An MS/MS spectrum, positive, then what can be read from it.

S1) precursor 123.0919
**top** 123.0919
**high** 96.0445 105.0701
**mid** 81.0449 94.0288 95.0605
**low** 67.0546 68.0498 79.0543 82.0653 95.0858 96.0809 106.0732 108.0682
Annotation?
Likely formula C7H10N2 ([M+H]+, ion C7H11N2+). Retention time: 46 s.

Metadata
Species: Homo sapiens
Mass spectrometer: Q Exactive
Study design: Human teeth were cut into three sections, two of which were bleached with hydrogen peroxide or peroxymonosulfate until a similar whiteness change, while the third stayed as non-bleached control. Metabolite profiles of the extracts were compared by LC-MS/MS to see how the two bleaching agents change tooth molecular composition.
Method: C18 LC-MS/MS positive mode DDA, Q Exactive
Material: tooth crown (enamel and dentin)
Treatment: hydrogen peroxide bleaching
Title: phase 3 300 human teeth samples
MassIVE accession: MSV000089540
